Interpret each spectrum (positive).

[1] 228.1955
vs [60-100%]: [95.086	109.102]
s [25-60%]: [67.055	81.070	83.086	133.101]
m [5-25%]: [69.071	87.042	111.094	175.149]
Best ion formula, uncertain: C13H26NO2+. The call may need more than this one scan. tR 141 s. Energy setting: 35.
Peaks: m/z 175.149 C13H19+; m/z 133.101 C10H13+; m/z 109.102 C8H13+; m/z 95.086 C7H11+; m/z 83.086 C6H11+; m/z 81.070 C6H9+; m/z 69.071 C5H9+; m/z 67.055 C5H7+

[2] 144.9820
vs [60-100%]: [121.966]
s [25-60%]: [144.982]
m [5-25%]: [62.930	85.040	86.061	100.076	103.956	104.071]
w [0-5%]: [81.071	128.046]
Reads as inorganic or metal-containing ion. This scan alone may not settle the call. tR 184 s. Energy setting: 35.

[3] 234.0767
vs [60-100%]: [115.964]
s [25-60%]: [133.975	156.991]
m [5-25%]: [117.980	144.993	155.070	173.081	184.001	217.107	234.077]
Composition C7H17NNaO4S+; not identified further. Another ion of the same compound would help confirm this. Much of the strong signal is not assigned to this ion. tR 219 s. Energy setting: 35.

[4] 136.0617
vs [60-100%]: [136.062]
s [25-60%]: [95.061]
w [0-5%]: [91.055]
Best ion formula, uncertain: C5H6N5+. This scan alone may not settle the call. tR 150 s. Energy setting: 35.

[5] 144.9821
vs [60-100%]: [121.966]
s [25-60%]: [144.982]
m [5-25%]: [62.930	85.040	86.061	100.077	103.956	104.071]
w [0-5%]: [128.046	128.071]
Reads as inorganic or metal-containing ion. This scan alone may not settle the call. tR 141 s. Energy setting: 35.

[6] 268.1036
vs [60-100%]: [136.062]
Precursor loses C5H8O4 to 136.062. Tentative formulas, best first: C9H18NO8+ 0.65. tR 246 s. Energy setting: 35.

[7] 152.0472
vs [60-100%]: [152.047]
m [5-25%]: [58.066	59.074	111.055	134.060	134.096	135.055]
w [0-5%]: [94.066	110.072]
Best ion formula, uncertain: C6H11KNO+. Another ion of the same compound would help confirm this. The spectrum may be mixed. tR 227 s. Energy setting: 35.

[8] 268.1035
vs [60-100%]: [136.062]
Precursor loses C5H8O4 to 136.062. Tentative formulas, best first: C9H18NO8+ 0.56. tR 213 s. Energy setting: 35.

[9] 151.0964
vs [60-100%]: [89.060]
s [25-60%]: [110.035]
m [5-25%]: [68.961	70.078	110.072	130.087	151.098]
Likely formula C6H14O4 ([M+H]+, ion C6H15O4+). tR 229 s. Energy setting: 35.
Candidates for C6H14O4 [M+H]+, with the chance of each: Triethylene glycol, OCCOCCOCCO 0.49; not listed 0.51
Peaks: m/z 151.098 precursor; m/z 89.060 C4H9O2+

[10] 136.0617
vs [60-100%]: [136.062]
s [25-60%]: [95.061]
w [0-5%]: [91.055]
Composition C5H6N5+; not identified further. This scan alone may not settle the call. tR 215 s. Energy setting: 35.

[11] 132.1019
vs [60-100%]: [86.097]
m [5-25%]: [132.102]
[M+H]+ of C6H13NO2; a weak lead is Isoleucine, CCC(C)C(N)C(=O)O or something close to it. tR 223 s. Energy setting: 35.
Candidates for C6H13NO2 [M+H]+, with the chance of each: Isoleucine, CCC(C)C(N)C(=O)O 0.26; Leucine, CC(C)CC(N)C(=O)O 0.09; Norleucine, CCCCC(N)C(=O)O 0.03; not listed 0.62
Peaks: m/z 132.102 precursor; m/z 86.097 C5H12N+

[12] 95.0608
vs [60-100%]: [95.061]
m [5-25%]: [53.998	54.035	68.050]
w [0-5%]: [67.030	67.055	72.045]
Composition C5H7N2+; not identified further. tR 135 s. Energy setting: 35.
Peaks: m/z 95.061 precursor; m/z 68.050 C4H6N+; m/z 67.030 C3H3N2+; m/z 54.035 C3H4N+

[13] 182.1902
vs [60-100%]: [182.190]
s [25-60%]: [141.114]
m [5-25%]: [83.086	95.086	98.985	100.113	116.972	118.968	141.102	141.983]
Best ion formula, uncertain: C12H24N+. tR 139 s. Energy setting: 35.

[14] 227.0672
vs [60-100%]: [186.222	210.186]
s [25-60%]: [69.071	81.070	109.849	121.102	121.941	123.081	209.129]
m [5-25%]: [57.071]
Fragments with one fitting formula: 81.070 C6H9+, 69.071 C5H9+, 57.071 C4H9+. tR 154 s. Energy setting: 35.

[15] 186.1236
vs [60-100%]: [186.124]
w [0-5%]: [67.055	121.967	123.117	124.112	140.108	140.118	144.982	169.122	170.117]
Precursor loses CH2O2 to 140.118. Fragments with one fitting formula: 67.055 C5H7+. tR 194 s. Energy setting: 35.

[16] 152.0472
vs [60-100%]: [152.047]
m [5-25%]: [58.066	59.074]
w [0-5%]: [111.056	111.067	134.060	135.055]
Best ion formula, uncertain: C6H11KNO+. Another ion of the same compound would help confirm this. tR 183 s. Energy setting: 35.
Peaks: m/z 152.047 precursor; m/z 58.066 C3H8N+

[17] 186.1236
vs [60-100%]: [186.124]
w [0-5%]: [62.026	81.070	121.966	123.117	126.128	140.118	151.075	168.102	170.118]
Precursor loses CH2O2 to 140.118. Fragments with one fitting formula: 123.117 C9H15+, 81.070 C6H9+. tR 240 s. Energy setting: 35.

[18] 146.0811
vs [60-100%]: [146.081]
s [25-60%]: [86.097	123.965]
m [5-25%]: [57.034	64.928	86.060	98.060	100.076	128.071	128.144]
Likely formula C6H11NO3 ([M+H]+, ion C6H12NO3+). tR 160 s. Energy setting: 35.
Peaks: m/z 146.081 precursor; m/z 128.071 C6H10NO2+; m/z 100.076 C5H10NO+; m/z 98.060 C5H8NO+; m/z 86.060 C4H8NO+; m/z 57.034 C3H5O+

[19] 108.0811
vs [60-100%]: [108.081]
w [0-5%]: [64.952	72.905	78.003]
Best ion formula, uncertain: C7H10N+. tR 186 s. Energy setting: 35.

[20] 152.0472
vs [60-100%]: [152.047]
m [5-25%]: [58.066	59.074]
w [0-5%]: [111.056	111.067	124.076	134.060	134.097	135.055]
Best ion formula, uncertain: C6H11KNO+. Another ion of the same compound would help confirm this. tR 140 s. Energy setting: 35.
Peaks: m/z 152.047 precursor; m/z 58.066 C3H8N+

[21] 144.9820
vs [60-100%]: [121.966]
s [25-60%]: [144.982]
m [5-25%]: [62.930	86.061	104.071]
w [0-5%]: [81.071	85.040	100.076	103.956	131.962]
Unknown. tR 235 s. Energy setting: 35.

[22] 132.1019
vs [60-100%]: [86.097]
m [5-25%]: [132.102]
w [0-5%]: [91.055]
[M+H]+ of C6H13NO2; a weak lead is Isoleucine, CCC(C)C(N)C(=O)O or something close to it. Class: Carboxylic acids and derivatives. tR 201 s. Energy setting: 35.
Candidates for C6H13NO2 [M+H]+, with the chance of each: Isoleucine, CCC(C)C(N)C(=O)O 0.26; Leucine, CC(C)CC(N)C(=O)O 0.09; Norleucine, CCCCC(N)C(=O)O 0.03; not listed 0.62
Peaks: m/z 132.102 precursor; m/z 86.097 C5H12N+

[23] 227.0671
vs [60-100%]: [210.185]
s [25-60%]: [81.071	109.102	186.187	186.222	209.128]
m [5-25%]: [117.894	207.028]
Fragments with one fitting formula: 81.071 C6H9+. tR 207 s. Energy setting: 35.

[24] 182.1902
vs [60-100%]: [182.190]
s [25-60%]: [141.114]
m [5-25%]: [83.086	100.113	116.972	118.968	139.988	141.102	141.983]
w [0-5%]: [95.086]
Best ion formula, uncertain: C12H24N+. The spectrum may be mixed. tR 230 s. Energy setting: 35.

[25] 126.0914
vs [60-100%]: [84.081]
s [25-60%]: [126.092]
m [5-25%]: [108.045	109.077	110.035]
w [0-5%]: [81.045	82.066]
Best ion formula, uncertain: C7H12NO+. The spectrum may be mixed. tR 154 s. Energy setting: 35.
Peaks: m/z 126.092 precursor; m/z 84.081 C5H10N+

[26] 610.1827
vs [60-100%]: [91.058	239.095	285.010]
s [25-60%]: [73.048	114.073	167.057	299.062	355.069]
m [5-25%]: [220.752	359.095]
Reads as siloxane background ion. tR 139 s. Energy setting: 35.

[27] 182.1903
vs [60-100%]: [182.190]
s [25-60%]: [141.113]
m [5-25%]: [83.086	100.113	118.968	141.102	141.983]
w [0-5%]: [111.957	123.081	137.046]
Best ion formula, uncertain: C12H24N+. tR 182 s. Energy setting: 35.

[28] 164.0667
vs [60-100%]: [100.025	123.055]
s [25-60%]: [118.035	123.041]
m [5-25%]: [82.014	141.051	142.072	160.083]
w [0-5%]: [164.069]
Probably not a sample metabolite as such: magnesium adduct ion, MgC6H10N3O+. tR 123 s. Energy setting: 35.

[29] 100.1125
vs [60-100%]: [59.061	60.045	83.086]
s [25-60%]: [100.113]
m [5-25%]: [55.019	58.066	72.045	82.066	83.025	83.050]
Likely formula C6H13N ([M+H]+, ion C6H14N+). The spectrum may be mixed. tR 164 s. Energy setting: 35.

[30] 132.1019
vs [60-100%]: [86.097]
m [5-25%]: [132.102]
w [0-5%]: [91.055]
[M+H]+ of C6H13NO2; a weak lead is Leucine, CC(C)CC(N)C(=O)O or something close to it. Class: Carboxylic acids and derivatives. tR 136 s. Energy setting: 35.
Candidates for C6H13NO2 [M+H]+, with the chance of each: Leucine, CC(C)CC(N)C(=O)O 0.27; Isoleucine, CCC(C)C(N)C(=O)O 0.09; not listed 0.64
Peaks: m/z 132.102 precursor; m/z 86.097 C5H12N+

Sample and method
This injection: a blank or control run
Repository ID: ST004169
